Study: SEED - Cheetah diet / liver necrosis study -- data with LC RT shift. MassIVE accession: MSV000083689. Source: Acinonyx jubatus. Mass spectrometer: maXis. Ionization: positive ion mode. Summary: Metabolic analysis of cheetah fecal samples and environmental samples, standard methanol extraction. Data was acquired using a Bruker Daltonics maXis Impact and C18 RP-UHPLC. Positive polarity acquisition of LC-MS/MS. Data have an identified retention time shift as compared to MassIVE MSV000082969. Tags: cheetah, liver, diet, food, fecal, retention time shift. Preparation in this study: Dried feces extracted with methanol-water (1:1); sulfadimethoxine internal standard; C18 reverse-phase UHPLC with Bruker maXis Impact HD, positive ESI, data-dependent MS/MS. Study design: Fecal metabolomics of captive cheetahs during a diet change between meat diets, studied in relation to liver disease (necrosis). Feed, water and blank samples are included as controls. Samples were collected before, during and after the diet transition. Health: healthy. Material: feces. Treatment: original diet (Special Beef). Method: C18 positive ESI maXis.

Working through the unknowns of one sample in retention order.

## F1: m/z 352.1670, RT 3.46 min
86.0977 57 C5H12N+
103.0538 6 C8H7+
120.0814 100 C8H10N+
121.0875 8
157.1357 36
158.1361 5
166.0891 7
167.0908 3
188.0702 10
191.1180 6 C11H15N2O+ loss of C9H7NO2
203.1375 6
Best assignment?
Tentatively H-phe-trp-oh, NC(Cc1ccccc1)C(=O)NC(Cc1c[nH]c2ccccc12)C(=O)O or a related isomer (C20H21N3O3, [M+H]+). Likely class: Carboxylic acids and derivatives. Confidence 0.54.
Candidates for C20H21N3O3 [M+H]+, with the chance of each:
42% H-phe-trp-oh, NC(Cc1ccccc1)C(=O)NC(Cc1c[nH]c2ccccc12)C(=O)O
58% not listed

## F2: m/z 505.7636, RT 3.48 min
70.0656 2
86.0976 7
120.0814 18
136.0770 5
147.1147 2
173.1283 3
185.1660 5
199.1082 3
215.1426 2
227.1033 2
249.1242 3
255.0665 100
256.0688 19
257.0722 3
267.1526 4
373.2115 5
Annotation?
Fragments with one fitting formula: 120.0814 C8H10N+, 86.0976 C5H12N+. Often a marker: 120.0814 (phenylalanine immonium); isomers are possible.

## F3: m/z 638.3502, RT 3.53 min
70.0671 7
86.0973 64 C5H12N+
120.0817 19 C8H10N+
129.1031 40 C6H13N2O+
132.1025 6 C6H14NO2+
199.1814 100 C11H23N2O+
200.1845 13
207.0671 6
212.1025 23
215.1419 20 C10H19N2O3+
216.1344 23
226.1190 7
227.1771 50 C12H23N2O2+
228.1786 12
231.1151 14 C13H15N2O2+
233.1500 7 C10H21N2O4+
243.1360 19
249.1241 12 C13H17N2O3+
250.1277 8
262.1193 9 C13H16N3O3+
277.1180 9
278.1148 7
295.1403 7
313.1513 21
330.1765 11
349.1554 6
356.2164 14 C12H30N5O7+
373.1531 6
391.1645 8 C18H23N4O6+
426.2318 7
442.1802 6
442.2107 8
444.2472 39
445.2474 8
460.2158 6
572.3393 8
Annotation?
Likely formula C29H47N7O9 ([M+H]+, ion C29H48N7O9+). A better scan would help confirm this. Confidence 0.82.
Candidates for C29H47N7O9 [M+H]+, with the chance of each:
6% CCC(C)C(NC(=O)C1CCCN1C(=O)CNC(=O)C(NC(=O)C1CCCN1C(=O)C1CCCN1C(=O)CN)C(C)O)C(=O)O (in silico)
4% CC(C)CC(NC(=O)C1CCCN1C(=O)CNC(=O)C(NC(=O)C1CCCN1C(=O)C1CCCN1C(=O)CN)C(C)O)C(=O)O (in silico)
90% not listed

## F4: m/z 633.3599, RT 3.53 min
70.0659 16 C4H8N+
72.0822 10 C4H10N+
86.0973 31 C5H12N+
120.0815 15 C8H10N+
129.1030 12 C6H13N2O+
136.0762 23 C8H10NO+
169.1344 86 C9H17N2O+
170.1346 16
173.0929 11 C7H13N2O3+
193.0983 26 C10H13N2O2+
197.1296 100 C10H17N2O2+
198.1249 18 C9H16N3O2+
199.1498 10 C15H19+
199.1812 45 C11H23N2O+
215.1407 16 C10H19N2O3+
216.1347 15 C9H18N3O3+
217.1543 22
221.0935 20 C11H13N2O3+
227.1758 37
231.1082 11
243.1350 34
249.1251 10 C13H17N2O3+
262.1181 10
296.1923 24 C19H24N2O+•
318.1446 57
330.1729 10
413.2774 44
414.2757 14
417.2169 17 C21H29N4O5+
444.2463 15 C19H34N5O7+ loss of C12H15NO
456.1590 13
474.1650 28
488.2856 20 C22H40N4O8+•
516.2870 12 C26H38N5O6+ loss of C5H11NO2
615.2444 25
615.3500 9 C31H47N6O7+ loss of H2O
Which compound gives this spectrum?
Likely formula C31H48N6O8 ([M+H]+, ion C31H49N6O8+). Likely class: Polypeptides. Confidence 0.90.
Candidates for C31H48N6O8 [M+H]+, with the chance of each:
20% CC(C)C(NC(=O)C(NC(=O)C(NC(=O)C1CCCN1C(=O)C(Cc1ccc(O)cc1)NC(=O)CN)C(C)C)C(C)C)C(=O)O (in silico)
80% not listed

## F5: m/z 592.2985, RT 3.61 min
70.0670 10
110.0726 37 C5H8N3+
111.0729 5
120.0823 7 C8H10N+
130.0655 25 C9H8N+
136.0765 12 C8H10NO+
157.1338 17 C8H17N2O+
159.0930 22 C10H11N2+
164.0775 5
167.0835 7 C8H11N2O2+
181.0507 7
185.1301 7 C9H17N2O2+
199.1078 8
211.1196 11
217.1204 100 C9H17N2O4+
218.1274 9
230.1141 6 C9H16N3O4+
235.1230 11 C16H15N2+
239.1128 10
245.1300 15 C14H17N2O2+
246.1296 5 C18H16N+
251.1018 5
255.0968 7
277.1686 6
287.1366 5
297.1095 16 C13H17N2O6+
364.1756 8
377.2350 7
380.1947 6
382.1871 6
395.2375 14 C24H31N2O3+ loss of C4H11N3O6
405.2249 10 C18H33N2O8+ loss of C10H9N3O
423.2344 16 C18H35N2O9+ loss of C10H7N3
424.2398 5
545.2562 7
546.2524 7 C27H36N3O9+ loss of CH6N2
What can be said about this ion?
Likely formula C28H41N5O9 ([M+H]+, ion C28H42N5O9+). A better scan would help confirm this. Confidence 0.73.

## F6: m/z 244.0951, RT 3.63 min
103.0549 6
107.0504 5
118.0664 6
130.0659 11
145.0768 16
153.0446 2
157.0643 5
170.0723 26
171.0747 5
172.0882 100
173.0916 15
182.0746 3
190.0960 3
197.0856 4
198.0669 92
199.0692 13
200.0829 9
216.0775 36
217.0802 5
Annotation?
Tentative formulas, best first: C12H13F3NO+ (55% of fragment height). Fragments with one fitting formula: 130.0659 C9H8N+, 118.0664 C8H8N+, 103.0549 C8H7+.

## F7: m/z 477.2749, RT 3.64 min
74.0634 4
86.0975 22 C5H12N+
104.0542 13 C4H10NS+
105.0584 3
110.0721 5 C5H8N3+
120.0771 8 C3H10N3O2+
124.1140 7 C8H14N+
132.1042 15
136.0771 5 C8H10NO+
166.0873 3
169.1345 8 C9H17N2O+
172.1160 71 C9H18NS+
173.1209 10
180.1050 6
187.1454 24 C9H19N2O2+
188.0694 6
188.1506 4
197.1303 7 C10H17N2O2+
215.1382 17
217.1380 100 C10H21N2OS+
218.1402 17
219.1335 4
233.1506 28 C10H21N2O4+
234.1250 10 C12H16N3O2+
235.1063 3
239.1236 4
241.1302 3
243.0887 9
243.1354 4
245.1329 13
249.1220 4
266.0728 3
302.1566 4
328.2254 4
346.1849 5 C20H28NO2S+ loss of CH13N3O4
357.0925 4
Identity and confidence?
Tentatively CCC(C)C(NC(=O)C(N)CCSC)C(=O)NC(C(=O)NC(CC(C)C)C(=O)O)C(C)O or a related isomer (C21H40N4O6S, [M+H]+). Confidence 0.51.

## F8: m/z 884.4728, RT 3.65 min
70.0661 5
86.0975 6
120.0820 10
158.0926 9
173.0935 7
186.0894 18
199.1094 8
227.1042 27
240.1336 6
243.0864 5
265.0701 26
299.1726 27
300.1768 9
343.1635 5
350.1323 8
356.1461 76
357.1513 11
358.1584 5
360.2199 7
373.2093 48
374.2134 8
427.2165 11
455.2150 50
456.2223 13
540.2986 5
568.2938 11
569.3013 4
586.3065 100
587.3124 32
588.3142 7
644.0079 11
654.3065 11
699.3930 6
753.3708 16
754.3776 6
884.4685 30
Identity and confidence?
Fragments with one fitting formula: 120.0820 C8H10N+, 86.0975 C5H12N+, 70.0661 C4H8N+.
